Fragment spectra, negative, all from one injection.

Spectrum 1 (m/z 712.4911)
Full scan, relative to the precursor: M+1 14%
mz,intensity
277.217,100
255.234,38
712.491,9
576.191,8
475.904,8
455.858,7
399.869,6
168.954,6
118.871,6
Probably PE 34:3, C39H72NO8P, as [M-H]-. RT = 978 s CE 30.
Assigned peaks: 168.954: C2H2O7P-; 255.234: C16H31O2-; 277.217: C18H29O2-; 712.491: C39H71NO8P- precursor

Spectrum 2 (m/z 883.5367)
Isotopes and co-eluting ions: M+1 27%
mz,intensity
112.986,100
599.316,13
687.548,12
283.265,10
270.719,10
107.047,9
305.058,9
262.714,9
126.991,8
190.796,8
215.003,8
Tentative composition C47H80O13P-. A better scan would help confirm this. Some main peaks are unassigned, so the spectrum may be mixed. RT = 980 s CE 30.

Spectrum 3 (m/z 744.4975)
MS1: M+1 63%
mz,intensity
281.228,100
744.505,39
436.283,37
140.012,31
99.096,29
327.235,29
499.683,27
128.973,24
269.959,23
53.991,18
Probably PE O-38:8, C43H72NO7P, as [M-H]-. RT = 987 s CE 30.
Assigned peaks: 140.012: C2H7NO4P-; 281.228: C21H29-; 436.283: C21H43NO6P-; 744.505: C43H71NO7P- precursor

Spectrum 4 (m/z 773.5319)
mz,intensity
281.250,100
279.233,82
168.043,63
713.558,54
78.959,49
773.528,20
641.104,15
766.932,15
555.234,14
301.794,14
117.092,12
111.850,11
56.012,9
Ion formula C42H78O10P-; adduct and structure open. RT = 990 s CE 30.

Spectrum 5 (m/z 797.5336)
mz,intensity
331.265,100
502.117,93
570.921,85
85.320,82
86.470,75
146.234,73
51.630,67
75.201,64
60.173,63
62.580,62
Tentative composition C44H78O10P-. RT = 1001 s CE 30.

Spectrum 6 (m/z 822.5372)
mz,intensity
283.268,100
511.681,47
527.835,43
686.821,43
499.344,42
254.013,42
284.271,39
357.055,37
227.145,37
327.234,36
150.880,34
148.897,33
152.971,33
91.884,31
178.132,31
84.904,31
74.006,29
Tentative composition C46H78O10P-. The selected precursor is its M+1 isotope peak. RT = 1008 s CE 30.

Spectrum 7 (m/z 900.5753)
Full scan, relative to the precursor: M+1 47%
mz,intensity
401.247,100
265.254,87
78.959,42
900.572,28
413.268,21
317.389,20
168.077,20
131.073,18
Tentative composition C49H84NNaO10P-. Another ion of the same compound would help confirm this. RT = 1017 s CE 30.
Assigned peaks: 78.959: O3P-; 131.073: C9H9N-•; 265.254: C18H33O-; 401.247: C28H33O2-; 900.572: C49H84NNaO10P- precursor

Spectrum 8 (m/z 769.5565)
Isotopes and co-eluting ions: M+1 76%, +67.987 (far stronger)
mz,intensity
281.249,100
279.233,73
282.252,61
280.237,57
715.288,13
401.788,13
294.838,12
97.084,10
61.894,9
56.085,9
Probably PE 38:3, C43H80NO8P, as [M-H]-. The selected precursor is its M+1 isotope peak. RT = 1030 s CE 30.

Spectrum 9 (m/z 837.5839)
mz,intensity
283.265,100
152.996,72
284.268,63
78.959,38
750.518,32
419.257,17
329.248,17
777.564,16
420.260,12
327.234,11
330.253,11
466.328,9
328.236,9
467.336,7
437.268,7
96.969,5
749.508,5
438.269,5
A weak lead: PC O-38:6, C46H82NO7P, [M+HCOO]-. The selected precursor is its M+1 isotope peak. The spectrum may be mixed. RT = 1032 s CE 30.

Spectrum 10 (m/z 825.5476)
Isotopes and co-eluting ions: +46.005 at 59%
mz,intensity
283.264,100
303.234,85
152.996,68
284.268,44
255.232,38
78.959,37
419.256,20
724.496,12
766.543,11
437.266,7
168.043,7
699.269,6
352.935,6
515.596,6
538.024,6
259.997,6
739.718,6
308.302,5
Lipid PS 39:4 (C45H80NO10P, [M-H]-); chains and positions are not fixed. The selected precursor is its M+1 isotope peak. RT = 1036 s CE 30.

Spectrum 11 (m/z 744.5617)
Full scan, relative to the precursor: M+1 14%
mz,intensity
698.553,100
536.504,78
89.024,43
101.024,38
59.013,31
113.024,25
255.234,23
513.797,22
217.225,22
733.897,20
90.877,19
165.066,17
Ion formula C41H78NO10-; adduct and structure open. RT = 1044 s CE 30.
Assigned peaks: 59.013: C2H3O2-; 89.024: C3H5O3-; 101.024: C4H5O3-; 113.024: C5H5O3-; 255.234: C16H31O2-; 536.504: C34H66NO3-

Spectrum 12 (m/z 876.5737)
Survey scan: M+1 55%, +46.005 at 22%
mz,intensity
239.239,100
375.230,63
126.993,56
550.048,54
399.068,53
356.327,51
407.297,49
Tentative composition C47H84NNaO10P-. Another ion of the same compound would help confirm this. RT = 1047 s CE 30.
Assigned peaks: 239.239: C16H31O-

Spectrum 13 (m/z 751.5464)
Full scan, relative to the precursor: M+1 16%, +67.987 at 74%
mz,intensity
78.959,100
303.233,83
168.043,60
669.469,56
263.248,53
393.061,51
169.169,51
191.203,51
Tentative composition C43H77NO7P-. The selected precursor is its M+1 isotope peak. RT = 1051 s CE 30.

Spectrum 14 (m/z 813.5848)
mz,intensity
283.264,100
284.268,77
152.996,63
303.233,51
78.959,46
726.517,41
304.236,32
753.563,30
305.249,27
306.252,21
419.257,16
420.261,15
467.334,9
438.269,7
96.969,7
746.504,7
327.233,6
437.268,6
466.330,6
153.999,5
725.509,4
Probably PC O-36:4, C44H82NO7P, as [M+HCOO]-. The selected precursor is its M+1 isotope peak. The spectrum may be mixed. RT = 1067 s CE 30.

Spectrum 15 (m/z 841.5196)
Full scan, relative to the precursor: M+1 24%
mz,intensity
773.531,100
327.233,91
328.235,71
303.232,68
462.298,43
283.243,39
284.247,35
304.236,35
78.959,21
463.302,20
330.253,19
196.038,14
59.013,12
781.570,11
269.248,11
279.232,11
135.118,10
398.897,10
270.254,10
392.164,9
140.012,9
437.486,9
Formula: undetermined. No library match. RT = 1069 s CE 30.

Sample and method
Mass spectrometer: Thermo Q Exactive Orbitrap
Preparation in this study: Heart tissue (15 mg) extracted with 90% isopropanol, dried, reconstituted in acetonitrile/isopropanol/water with Splash Lipidomix standards. C18 reversed-phase UHPLC, Q Exactive Orbitrap, data-dependent MS/MS, positive and negative mode in separate runs.
Run type: pooled QC
Method: negative mode
Run details: sample source: Heart; material: Heart; treatment: High Fat Diet
Title: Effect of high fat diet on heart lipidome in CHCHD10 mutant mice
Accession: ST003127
